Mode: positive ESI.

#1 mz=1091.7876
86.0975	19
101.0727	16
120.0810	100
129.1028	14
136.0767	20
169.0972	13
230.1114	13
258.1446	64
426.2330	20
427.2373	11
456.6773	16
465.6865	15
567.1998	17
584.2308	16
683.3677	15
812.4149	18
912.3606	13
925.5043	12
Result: Fragments with one fitting formula: 136.0767 C8H10NO+, 129.1028 C6H13N2O+, 120.0810 C8H10N+, 86.0975 C5H12N+. Retention 5.0 min.

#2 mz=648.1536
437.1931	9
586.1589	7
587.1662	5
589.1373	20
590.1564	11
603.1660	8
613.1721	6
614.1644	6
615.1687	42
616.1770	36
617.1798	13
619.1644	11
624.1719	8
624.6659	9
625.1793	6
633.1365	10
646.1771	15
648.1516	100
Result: Losses from the precursor: H2S to 614.1644. Retention 5.7 min.

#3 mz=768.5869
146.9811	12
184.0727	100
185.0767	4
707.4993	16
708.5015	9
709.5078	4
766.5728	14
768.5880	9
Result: Likely the lipid PC O-36:4 (C44H82NO7P, [M+H]+). This scan alone may not settle the call. Retention 8.1 min.
Annotated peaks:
  m/z 768.5880 C44H83NO7P+ (precursor)
  m/z 184.0727 C5H15NO4P+

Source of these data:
Sample origin: Mus musculus
Instrument: impact
Preparation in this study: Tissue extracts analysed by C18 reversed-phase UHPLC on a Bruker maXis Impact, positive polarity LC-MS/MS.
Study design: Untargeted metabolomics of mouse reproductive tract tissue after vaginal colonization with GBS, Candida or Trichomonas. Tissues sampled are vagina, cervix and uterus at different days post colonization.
Sample metadata: material: vagina; method: C18 RP-UHPLC positive maXis Impact
